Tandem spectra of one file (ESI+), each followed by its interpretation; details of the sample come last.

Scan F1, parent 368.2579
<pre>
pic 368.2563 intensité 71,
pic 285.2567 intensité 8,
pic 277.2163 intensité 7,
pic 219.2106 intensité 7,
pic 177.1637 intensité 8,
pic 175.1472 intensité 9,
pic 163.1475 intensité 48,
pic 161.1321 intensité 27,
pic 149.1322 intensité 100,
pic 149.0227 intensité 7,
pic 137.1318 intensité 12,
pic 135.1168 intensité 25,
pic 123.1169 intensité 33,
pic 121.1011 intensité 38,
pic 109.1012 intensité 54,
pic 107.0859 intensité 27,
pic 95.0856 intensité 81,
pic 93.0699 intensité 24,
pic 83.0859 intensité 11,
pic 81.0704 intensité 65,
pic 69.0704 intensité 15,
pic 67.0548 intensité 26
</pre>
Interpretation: Tentative composition C24H34NO2+. This scan alone may not settle the call. Confidence 0.76. RT 9.5 min.
Fragment ions: 67.0548: C5H7+ | 69.0704: C5H9+ | 81.0704: C6H9+ | 83.0859: C6H11+ | 93.0699: C7H9+ | 95.0856: C7H11+ | 107.0859: C8H11+ | 109.1012: C8H13+ | 121.1011: C9H13+ | 123.1169: C9H15+ | 135.1168: C10H15+ | 137.1318: C10H17+ | 149.1322: C11H17+ | 161.1321: C12H17+ | 163.1475: C12H19+ | 175.1472: C13H19+ | 177.1637: C13H21+ | 219.2106: C16H27+ | 277.2163: C18H29O2+ loss of C6H5N | 285.2567: C21H33+ loss of C3HNO2 | 368.2563: C24H34NO2+ (precursor)

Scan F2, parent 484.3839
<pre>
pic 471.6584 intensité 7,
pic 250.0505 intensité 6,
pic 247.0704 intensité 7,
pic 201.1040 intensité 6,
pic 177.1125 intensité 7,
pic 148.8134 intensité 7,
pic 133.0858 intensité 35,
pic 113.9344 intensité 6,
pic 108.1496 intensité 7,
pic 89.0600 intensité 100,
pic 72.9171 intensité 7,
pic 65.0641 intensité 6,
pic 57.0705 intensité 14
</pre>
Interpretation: [M+NH4]+ of C24H50O8; a weak lead is CCCCCCCCCCOCCOCCOCCOCCOCCOCCOCCO or something close to it. Likely class: Organooxygen compounds. This scan alone may not settle the call. Confidence 0.61. RT 9.5 min.
Possible structures for C24H50O8 [M+NH4]+ (probability): 61% CCCCCCCCCCOCCOCCOCCOCCOCCOCCOCCO | 3% CC(C)CCCCCCCOCCOCCOCCOCCOCCOCCOCCO | 36% something else
Fragment ions: 57.0705: C4H9+ | 89.0600: C4H9O2+ | 133.0858: C6H13O3+ | 177.1125: C8H17O4+

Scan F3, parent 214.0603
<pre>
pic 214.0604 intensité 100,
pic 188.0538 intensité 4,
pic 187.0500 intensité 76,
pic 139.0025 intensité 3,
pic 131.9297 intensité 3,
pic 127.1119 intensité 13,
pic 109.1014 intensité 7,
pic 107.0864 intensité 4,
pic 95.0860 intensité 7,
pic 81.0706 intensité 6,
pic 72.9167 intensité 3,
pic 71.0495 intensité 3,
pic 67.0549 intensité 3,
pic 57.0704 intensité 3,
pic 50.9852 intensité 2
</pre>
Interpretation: Likely formula C11H7N3O2 ([M+H]+, ion C11H8N3O2+). Confidence 0.81. RT 9.5 min.
Fragment ions: 187.0500: C10H7N2O2+ loss of HCN | 214.0604: C11H8N3O2+ (precursor)

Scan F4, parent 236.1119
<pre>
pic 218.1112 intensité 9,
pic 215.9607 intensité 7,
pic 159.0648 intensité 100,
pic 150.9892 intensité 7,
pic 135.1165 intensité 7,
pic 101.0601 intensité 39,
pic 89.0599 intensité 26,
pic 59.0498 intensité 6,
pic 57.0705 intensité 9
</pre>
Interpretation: [M+NH4]+ of C9H14O6, probably triacetin, CC(=O)OCC(COC(C)=O)OC(C)=O. Likely class: Carboxylic acids and derivatives. Confidence 0.72. RT 9.5 min.
Possible structures for C9H14O6 [M+NH4]+ (probability): 72% triacetin, CC(=O)OCC(COC(C)=O)OC(C)=O | 6% 1,1-diacetyloxypropan-2-yl acetate, CC(=O)OC(C)C(OC(C)=O)OC(C)=O | 22% something else
Fragment ions: 57.0705: C4H9+ | 59.0498: C3H7O+ | 89.0599: C4H9O2+ | 101.0601: C5H9O2+ | 159.0648: C7H11O4+ loss of C2H7NO2

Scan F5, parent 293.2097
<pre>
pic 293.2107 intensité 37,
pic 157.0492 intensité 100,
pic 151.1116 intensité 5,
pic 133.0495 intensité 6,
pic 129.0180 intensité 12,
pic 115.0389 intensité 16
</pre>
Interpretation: The ion is C18H29O3+. This scan alone may not settle the call. Much of the strong signal is not assigned to this ion. RT 9.5 min.

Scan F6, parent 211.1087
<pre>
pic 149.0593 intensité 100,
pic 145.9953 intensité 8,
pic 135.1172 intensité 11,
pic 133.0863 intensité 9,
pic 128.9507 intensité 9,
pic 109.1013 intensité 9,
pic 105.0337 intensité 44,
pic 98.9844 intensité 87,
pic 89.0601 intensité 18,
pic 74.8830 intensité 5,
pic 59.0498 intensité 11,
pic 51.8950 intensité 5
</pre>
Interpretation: Likely formula C8H19O4P ([M+H]+, ion C8H20O4P+). RT 9.5 min.

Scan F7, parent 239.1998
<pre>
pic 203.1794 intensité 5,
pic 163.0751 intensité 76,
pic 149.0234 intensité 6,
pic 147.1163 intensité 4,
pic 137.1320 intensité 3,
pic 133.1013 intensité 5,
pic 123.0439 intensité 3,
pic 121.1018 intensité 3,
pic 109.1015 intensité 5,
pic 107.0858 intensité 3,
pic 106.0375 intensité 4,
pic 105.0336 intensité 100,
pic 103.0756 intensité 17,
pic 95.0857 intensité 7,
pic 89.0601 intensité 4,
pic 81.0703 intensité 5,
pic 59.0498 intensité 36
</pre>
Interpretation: Likely formula C15H26O2 ([M+H]+, ion C15H27O2+). RT 9.5 min.

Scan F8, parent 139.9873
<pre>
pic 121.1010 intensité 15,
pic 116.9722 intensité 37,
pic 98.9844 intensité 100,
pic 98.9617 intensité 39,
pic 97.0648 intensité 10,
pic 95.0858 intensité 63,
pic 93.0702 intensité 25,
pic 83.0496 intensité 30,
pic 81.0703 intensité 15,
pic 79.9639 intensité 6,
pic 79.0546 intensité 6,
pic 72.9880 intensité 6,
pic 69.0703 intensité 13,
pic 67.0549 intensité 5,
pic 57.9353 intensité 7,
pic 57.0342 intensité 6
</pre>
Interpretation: No annotation. RT 9.5 min.

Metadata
Organisms in the study include: Bacteria, Fungi
MS platform: Q Exactive Plus
Study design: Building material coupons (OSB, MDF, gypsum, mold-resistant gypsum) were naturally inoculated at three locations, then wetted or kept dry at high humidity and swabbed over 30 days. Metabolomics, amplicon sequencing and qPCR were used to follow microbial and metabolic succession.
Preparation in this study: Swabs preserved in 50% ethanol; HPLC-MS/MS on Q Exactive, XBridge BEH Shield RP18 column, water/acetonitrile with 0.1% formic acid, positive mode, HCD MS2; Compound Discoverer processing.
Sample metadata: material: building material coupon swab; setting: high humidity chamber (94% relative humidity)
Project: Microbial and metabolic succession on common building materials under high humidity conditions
